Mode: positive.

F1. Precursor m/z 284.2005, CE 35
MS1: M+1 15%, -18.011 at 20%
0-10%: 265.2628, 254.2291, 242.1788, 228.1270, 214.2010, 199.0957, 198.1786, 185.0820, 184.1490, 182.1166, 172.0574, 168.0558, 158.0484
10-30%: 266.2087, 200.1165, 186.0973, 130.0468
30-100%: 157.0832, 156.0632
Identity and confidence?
Best ion formula, uncertain: C19H26NO+. A better scan would help confirm this. Some main peaks are unassigned, so the spectrum may be mixed. RT = 89.0 min

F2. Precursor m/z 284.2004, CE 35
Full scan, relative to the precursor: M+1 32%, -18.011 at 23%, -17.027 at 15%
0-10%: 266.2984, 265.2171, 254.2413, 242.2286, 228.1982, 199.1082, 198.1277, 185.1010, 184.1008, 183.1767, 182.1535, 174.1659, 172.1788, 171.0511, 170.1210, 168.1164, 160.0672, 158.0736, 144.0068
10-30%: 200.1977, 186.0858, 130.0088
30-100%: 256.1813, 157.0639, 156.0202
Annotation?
Best ion formula, uncertain: C19H26NO+. A better scan would help confirm this. RT = 88.9 min.
Fragment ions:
  157.0639 C11H9O+ (C8H17N lost)
  256.1813 C18H24O+•

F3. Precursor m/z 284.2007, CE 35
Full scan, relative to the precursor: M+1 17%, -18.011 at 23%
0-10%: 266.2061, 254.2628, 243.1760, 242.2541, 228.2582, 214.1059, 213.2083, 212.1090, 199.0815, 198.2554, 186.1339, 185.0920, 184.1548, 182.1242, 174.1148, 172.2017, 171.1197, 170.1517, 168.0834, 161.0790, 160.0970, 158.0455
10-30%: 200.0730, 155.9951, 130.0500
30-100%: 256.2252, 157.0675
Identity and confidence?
Best ion formula, uncertain: C19H26NO+. A better scan would help confirm this. Some main peaks are unassigned, so the spectrum may be mixed. RT = 88.8 min

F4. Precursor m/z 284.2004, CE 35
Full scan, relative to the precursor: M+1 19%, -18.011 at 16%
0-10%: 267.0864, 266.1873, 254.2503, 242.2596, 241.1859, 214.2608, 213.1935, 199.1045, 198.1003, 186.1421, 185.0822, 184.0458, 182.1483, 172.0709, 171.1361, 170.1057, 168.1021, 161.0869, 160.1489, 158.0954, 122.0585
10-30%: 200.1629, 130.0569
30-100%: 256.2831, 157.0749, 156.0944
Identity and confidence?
Best ion formula, uncertain: C19H26NO+. A better scan would help confirm this. Some main peaks are unassigned, so the spectrum may be mixed. RT = 88.9 min

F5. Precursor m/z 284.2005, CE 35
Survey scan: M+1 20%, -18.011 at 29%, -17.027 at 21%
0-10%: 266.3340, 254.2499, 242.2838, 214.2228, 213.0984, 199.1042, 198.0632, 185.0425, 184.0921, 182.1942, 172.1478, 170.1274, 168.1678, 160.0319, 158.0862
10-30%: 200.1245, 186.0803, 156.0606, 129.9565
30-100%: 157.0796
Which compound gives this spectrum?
Best ion formula, uncertain: C19H26NO+. A better scan would help confirm this. Some main peaks are unassigned, so the spectrum may be mixed. RT = 89.1 min

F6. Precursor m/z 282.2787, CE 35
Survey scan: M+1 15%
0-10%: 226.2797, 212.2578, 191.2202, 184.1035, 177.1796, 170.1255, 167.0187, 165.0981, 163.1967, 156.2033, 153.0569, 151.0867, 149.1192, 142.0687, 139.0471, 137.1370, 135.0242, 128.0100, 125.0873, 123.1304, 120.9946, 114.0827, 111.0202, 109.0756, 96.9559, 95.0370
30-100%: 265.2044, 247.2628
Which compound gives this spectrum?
Best ion formula, uncertain: C18H36NO+. Some main peaks are unassigned, so the spectrum may be mixed. RT = 91.0 min

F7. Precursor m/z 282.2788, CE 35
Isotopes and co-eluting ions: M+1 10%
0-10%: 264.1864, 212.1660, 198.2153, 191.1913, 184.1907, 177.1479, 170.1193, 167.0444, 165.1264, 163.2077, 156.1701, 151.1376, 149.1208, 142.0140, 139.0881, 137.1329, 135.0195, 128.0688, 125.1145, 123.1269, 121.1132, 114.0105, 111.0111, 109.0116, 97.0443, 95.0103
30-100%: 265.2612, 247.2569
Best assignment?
Best ion formula, uncertain: C18H36NO+. Some main peaks are unassigned, so the spectrum may be mixed. RT = 91.0 min

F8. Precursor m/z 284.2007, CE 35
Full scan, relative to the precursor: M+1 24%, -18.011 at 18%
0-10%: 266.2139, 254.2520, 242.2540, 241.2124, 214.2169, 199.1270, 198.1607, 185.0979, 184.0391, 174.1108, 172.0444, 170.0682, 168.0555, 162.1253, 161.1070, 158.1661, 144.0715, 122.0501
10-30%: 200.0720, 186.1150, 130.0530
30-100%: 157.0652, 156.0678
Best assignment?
Best ion formula, uncertain: C19H26NO+. Class: Naphthalenes. RT = 88.8 min.
Fragment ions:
  157.0652 C11H9O+ (C8H17N lost)

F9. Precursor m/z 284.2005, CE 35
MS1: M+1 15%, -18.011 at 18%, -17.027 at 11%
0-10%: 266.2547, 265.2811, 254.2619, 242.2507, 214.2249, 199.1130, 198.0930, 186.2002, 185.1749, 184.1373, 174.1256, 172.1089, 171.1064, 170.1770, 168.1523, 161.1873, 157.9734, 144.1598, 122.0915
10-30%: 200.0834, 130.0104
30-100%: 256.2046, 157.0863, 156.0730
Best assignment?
Best ion formula, uncertain: C19H26NO+. A better scan would help confirm this. Some main peaks are unassigned, so the spectrum may be mixed. RT = 89.1 min

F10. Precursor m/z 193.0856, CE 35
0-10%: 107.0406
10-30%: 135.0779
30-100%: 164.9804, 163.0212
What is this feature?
Best ion formula, uncertain: C11H13O3+. This spectrum alone may not be enough to confirm it. Some main peaks are unassigned, so the spectrum may be mixed. RT = 90.7 min

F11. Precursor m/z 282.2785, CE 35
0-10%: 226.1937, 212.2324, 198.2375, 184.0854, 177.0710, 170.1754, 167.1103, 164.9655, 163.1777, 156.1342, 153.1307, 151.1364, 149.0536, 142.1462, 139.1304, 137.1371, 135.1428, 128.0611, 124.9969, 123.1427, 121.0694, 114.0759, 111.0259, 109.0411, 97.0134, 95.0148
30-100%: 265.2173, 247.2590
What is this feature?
Best ion formula, uncertain: C18H36NO+. A better scan would help confirm this. Some main peaks are unassigned, so the spectrum may be mixed. RT = 90.9 min

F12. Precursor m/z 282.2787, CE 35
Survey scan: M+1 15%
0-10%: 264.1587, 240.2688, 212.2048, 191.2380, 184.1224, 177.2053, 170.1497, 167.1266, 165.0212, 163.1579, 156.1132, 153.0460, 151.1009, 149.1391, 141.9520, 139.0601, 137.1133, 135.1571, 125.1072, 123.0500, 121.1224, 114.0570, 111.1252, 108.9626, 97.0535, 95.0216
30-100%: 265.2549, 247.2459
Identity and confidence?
Best ion formula, uncertain: C18H36NO+. RT = 90.9 min

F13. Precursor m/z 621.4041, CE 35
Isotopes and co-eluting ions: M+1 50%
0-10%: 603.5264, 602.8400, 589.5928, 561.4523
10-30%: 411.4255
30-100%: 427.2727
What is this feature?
Tentative formulas, best first: C41H53N2O3+ (44% of fragment height). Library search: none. RT = 89.0 min

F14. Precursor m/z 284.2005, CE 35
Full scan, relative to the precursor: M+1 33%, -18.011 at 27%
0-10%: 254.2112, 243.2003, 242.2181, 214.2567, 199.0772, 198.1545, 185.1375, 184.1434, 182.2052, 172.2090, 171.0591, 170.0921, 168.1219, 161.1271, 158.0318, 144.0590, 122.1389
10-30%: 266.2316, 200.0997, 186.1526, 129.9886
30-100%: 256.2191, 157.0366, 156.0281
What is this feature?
Best ion formula, uncertain: C19H26NO+. A better scan would help confirm this. Some main peaks are unassigned, so the spectrum may be mixed. RT = 89.0 min

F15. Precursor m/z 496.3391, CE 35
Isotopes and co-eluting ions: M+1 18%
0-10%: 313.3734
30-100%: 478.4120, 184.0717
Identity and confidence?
Best ion formula, uncertain: C24H51NO7P+. Some main peaks are unassigned, so the spectrum may be mixed. RT = 89.8 min

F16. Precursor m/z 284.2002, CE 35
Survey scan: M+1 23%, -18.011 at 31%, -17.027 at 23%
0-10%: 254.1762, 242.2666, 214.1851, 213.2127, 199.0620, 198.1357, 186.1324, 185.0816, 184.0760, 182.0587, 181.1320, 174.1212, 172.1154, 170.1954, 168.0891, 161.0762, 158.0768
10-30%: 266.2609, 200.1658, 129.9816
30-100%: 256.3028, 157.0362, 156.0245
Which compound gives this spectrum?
Best ion formula, uncertain: C19H26NO+. A better scan would help confirm this. Some main peaks are unassigned, so the spectrum may be mixed. RT = 89.1 min

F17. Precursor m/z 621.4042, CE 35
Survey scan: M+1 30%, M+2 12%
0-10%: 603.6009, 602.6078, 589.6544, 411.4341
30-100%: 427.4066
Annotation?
Tentative formulas, best first: C41H53N2O3+ (48% of fragment height). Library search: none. RT = 88.9 min

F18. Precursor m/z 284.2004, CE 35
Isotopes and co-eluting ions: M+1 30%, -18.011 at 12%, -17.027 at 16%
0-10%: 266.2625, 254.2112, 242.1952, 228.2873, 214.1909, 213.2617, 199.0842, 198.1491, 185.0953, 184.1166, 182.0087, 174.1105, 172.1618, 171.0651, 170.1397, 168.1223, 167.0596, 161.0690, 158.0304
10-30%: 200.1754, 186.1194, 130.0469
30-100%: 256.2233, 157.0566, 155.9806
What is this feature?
Best ion formula, uncertain: C19H26NO+. A better scan would help confirm this. Some main peaks are unassigned, so the spectrum may be mixed. RT = 89.0 min

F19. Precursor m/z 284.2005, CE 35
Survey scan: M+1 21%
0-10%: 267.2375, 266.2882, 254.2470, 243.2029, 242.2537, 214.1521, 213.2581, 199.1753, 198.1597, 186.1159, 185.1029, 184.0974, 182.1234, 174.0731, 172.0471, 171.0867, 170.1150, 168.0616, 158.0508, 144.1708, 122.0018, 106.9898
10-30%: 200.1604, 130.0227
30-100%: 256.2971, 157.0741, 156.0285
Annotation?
Best ion formula, uncertain: C19H26NO+. A better scan would help confirm this. Some main peaks are unassigned, so the spectrum may be mixed. RT = 88.9 min

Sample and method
Listed for the study as a whole: Petroselinum crispum, blank sample
Mass spectrometer: LTQ-FT (Thermo Fisher Scientific)
Run details: treatment: cultivation shelf grown, 15N labeled; cultivar: Paramount; tissue: root; organism: Petroselinum crispum
Data set: LC-MS analysis of parsley
